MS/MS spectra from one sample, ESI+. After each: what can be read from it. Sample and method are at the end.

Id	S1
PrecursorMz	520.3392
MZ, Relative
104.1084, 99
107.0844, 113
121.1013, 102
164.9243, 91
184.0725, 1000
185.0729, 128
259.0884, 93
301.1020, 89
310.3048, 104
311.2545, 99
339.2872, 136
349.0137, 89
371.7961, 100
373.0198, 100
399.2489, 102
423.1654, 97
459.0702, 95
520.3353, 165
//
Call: Ion C26H51NO7P+, likely [M+H]+ of C26H50NO7P; structure open. Class: Glycerophospholipids. Confidence 0.74. Elutes at 345 s.
Annotated peaks: 520.3353 C26H51NO7P+ (precursor) | 399.2489 C18H40O7P+ | 339.2872 C21H39O3+ | 184.0725 C5H15NO4P+ | 121.1013 C9H13+ | 107.0844 C8H11+

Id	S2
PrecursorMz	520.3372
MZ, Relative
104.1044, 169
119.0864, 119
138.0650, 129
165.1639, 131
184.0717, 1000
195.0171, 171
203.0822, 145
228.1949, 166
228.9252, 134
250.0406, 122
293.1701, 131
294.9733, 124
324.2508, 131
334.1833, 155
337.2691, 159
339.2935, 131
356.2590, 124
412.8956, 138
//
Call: Composition C26H51NO7P+; not identified further. This scan alone may not settle the call. Elutes at 347 s.

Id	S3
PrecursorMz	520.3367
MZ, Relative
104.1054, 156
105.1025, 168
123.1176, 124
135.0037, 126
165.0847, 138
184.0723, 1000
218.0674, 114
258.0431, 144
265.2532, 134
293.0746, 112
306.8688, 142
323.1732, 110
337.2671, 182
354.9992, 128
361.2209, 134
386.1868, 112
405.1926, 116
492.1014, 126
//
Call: Best ion formula, uncertain: C26H51NO7P+. This scan alone may not settle the call. Elutes at 351 s.

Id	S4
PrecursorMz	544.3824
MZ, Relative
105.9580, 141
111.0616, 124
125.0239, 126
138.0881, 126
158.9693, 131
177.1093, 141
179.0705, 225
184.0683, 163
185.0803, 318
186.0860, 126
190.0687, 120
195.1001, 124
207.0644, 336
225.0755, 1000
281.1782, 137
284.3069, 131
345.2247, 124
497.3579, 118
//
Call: By mass alone: 125.0239 C6H5O3+. No formula scored well. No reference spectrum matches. Elutes at 498 s.

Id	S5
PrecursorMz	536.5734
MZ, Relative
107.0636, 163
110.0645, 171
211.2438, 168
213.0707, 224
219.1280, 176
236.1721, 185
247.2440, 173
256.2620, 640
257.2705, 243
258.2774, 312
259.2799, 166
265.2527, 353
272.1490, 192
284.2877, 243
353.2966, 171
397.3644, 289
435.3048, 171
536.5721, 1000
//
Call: Candidate ion formulas, none certain: C36H74NO+ (31% of fragment height). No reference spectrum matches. Elutes at 499 s.

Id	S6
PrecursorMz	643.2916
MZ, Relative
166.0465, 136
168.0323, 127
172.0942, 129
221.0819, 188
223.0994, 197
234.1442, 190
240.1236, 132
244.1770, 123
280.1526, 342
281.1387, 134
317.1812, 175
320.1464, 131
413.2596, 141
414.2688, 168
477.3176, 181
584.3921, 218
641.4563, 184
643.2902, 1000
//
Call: Best ion formula, uncertain: C33H50NaO7P2+. This ion alone may not settle the call. Elutes at 525 s.

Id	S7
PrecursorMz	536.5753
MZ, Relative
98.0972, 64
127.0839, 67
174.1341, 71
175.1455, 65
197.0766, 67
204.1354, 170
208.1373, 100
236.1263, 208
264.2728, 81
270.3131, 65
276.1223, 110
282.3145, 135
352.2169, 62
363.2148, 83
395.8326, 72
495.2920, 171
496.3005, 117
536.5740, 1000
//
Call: Best ion formula, uncertain: C36H74NO+. This scan alone may not settle the call. Elutes at 531 s.

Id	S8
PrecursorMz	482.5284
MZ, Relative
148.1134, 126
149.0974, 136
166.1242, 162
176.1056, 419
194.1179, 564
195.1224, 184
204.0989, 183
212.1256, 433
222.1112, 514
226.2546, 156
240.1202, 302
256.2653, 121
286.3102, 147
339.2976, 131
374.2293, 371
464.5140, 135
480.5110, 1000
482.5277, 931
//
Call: Composition C32H68NO+; not identified further. This scan alone may not settle the call. Elutes at 532 s.

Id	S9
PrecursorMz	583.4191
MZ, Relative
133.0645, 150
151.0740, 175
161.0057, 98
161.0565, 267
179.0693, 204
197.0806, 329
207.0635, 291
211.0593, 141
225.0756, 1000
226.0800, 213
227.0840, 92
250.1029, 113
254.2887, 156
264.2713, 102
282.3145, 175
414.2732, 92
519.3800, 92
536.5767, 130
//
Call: Best ion formula, uncertain: C33H59O8+. This ion alone may not settle the call. Confidence 0.56. Elutes at 566 s.
Annotated peaks: 225.0756 C11H13O5+ | 211.0593 C10H11O5+ | 197.0806 C10H13O4+ | 179.0693 C10H11O3+ | 133.0645 C9H9O+

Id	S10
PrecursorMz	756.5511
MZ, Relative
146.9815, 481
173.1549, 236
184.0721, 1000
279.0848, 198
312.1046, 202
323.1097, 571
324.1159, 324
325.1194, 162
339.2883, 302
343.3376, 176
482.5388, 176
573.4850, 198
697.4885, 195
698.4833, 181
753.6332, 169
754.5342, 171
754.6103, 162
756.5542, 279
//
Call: Best ion formula, uncertain: C42H79NO8P+. This scan alone may not settle the call. Elutes at 592 s.

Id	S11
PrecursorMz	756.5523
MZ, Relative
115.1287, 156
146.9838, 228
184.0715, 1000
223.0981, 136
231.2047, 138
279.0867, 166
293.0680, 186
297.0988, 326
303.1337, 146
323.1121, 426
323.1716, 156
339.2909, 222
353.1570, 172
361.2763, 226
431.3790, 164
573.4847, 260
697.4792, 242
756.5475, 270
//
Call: Best ion formula, uncertain: C42H79NO8P+. Elutes at 595 s.

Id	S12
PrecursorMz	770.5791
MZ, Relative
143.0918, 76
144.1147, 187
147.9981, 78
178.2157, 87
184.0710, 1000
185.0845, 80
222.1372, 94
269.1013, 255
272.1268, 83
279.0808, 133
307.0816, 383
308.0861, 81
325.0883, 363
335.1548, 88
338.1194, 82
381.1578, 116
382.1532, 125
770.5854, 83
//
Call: By mass alone: 143.0918 C5H11N4O+. No formula scored well. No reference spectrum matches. Elutes at 603 s.

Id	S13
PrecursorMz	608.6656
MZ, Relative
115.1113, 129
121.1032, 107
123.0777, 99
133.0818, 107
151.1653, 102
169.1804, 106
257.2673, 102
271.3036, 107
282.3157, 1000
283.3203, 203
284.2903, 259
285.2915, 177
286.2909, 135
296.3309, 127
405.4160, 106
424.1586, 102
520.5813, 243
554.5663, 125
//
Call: Best ion formula, uncertain: C41H86NO+. This scan alone may not settle the call. Some main peaks are unassigned, so the spectrum may be mixed. Elutes at 624 s.

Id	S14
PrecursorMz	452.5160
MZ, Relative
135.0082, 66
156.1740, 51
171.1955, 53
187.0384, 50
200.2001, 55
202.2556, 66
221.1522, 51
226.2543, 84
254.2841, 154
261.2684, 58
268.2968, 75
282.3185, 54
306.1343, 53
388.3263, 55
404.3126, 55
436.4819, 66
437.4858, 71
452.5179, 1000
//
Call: Best ion formula, uncertain: C31H66N+. This scan alone may not settle the call. Elutes at 631 s.

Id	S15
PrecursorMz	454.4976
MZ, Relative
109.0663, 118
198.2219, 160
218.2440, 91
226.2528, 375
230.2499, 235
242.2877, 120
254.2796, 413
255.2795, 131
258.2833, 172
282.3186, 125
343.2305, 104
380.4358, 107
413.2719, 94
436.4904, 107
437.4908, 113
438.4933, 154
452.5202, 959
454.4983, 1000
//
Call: Composition C30H64NO+; not identified further. This scan alone may not settle the call. Elutes at 675 s.

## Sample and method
Study organism: Pseudomonas aeruginosa group
MS platform: maXis
Health: cystic fibrosis
Material: sputum culture in artificial CF medium
Setting: pH 5.5
Study: WinCF pH Experiments
